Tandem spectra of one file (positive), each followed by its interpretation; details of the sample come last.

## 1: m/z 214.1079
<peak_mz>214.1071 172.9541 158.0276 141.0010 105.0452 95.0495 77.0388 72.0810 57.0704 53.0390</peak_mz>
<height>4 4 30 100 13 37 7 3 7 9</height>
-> Ion formula probably C10H16NO4+. This spectrum alone may not be enough to confirm it. Some main peaks are unassigned, so the spectrum may be mixed. It comes off at 3.4 min.

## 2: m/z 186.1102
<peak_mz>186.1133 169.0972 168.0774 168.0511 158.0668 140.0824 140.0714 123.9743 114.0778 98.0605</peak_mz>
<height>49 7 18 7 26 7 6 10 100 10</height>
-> C9H16NO3+; most likely C9H15NO3 as [M+H]+. No structure assigned. It comes off at 3.3 min.

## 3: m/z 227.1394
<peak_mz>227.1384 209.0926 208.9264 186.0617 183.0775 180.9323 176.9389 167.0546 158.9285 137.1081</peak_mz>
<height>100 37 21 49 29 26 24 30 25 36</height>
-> Ion formula probably C11H19N2O3+. This ion alone may not settle the call. It comes off at 3.4 min.

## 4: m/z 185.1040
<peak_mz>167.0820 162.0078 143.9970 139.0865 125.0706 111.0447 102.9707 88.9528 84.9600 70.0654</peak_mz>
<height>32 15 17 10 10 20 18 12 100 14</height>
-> Ion formula probably C7H13N4O2+. This spectrum alone may not be enough to confirm it. Some main peaks are unassigned, so the spectrum may be mixed. It comes off at 3.3 min.

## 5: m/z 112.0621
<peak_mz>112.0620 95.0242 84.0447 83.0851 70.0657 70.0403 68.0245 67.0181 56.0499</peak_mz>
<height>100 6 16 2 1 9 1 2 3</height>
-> Ion formula C3H6N5+; adduct and structure open. It comes off at 3.4 min.

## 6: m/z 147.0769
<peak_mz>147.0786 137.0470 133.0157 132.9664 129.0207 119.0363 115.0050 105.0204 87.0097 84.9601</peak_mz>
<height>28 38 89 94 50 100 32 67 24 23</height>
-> Ion formula C5H11N2O3+; adduct and structure open. This scan alone may not settle the call. Some main peaks are unassigned, so the spectrum may be mixed. It comes off at 3.4 min.

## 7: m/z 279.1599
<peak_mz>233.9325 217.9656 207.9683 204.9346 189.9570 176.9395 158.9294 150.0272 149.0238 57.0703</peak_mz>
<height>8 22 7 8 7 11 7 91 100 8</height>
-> [M+H]+ of C16H22O4; a weak lead is Dibutyl phthalate, CCCCOC(=O)c1ccccc1C(=O)OCCCC or something close to it. Some main peaks are unassigned, so the spectrum may be mixed. It comes off at 3.4 min.

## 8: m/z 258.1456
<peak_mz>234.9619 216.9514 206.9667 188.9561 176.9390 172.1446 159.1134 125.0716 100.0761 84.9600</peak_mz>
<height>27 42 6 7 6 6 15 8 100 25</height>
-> Reads as inorganic or metal-containing ion. This scan alone may not settle the call. It comes off at 3.4 min.

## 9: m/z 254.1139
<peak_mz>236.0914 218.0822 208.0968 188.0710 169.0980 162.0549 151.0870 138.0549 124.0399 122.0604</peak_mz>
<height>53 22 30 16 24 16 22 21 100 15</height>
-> By mass alone: 169.0980 C8H13N2O2+, 151.0870 C8H11N2O+, 124.0399 C6H6NO2+, 122.0604 C7H8NO+. It comes off at 3.3 min.

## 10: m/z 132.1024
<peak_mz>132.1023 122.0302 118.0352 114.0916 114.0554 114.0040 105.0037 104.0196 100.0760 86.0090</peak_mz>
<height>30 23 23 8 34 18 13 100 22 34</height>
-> C6H14NO2+; most likely C6H13NO2 as [M+H]+. No structure assigned. Some main peaks are unassigned, so the spectrum may be mixed. It comes off at 3.4 min.

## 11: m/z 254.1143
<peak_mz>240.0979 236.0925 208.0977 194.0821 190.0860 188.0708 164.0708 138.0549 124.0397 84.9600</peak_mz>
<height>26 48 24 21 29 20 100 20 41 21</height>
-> By mass alone: 138.0549 C7H8NO2+, 124.0397 C6H6NO2+. It comes off at 3.4 min.

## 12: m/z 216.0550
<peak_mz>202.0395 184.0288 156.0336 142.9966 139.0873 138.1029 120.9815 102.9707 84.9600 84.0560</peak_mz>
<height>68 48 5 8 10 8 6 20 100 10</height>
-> Probably not a sample metabolite as such: calcium adduct ion, CaC7H14NO4+. It comes off at 3.4 min.

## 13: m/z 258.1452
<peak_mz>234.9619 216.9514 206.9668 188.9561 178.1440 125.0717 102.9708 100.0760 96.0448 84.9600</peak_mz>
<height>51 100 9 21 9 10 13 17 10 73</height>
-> Reads as inorganic or metal-containing ion. It comes off at 3.3 min.

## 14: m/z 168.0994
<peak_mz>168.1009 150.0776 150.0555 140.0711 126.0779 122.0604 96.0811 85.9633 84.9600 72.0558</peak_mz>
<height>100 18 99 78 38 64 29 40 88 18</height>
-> Ion formula C5H10N7+; adduct and structure open. This scan alone may not settle the call. It comes off at 3.4 min.

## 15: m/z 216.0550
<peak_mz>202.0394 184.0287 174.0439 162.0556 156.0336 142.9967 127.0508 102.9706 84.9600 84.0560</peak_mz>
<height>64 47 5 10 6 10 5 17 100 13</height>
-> Probably not a sample metabolite as such: calcium adduct ion, CaC7H14NO4+. It comes off at 3.4 min.

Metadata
Mass spectrometer: Q Exactive
Preparation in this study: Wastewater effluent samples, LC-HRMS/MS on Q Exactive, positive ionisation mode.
Method: positive mode LC-MS/MS Q Exactive
Material: wastewater effluent
Data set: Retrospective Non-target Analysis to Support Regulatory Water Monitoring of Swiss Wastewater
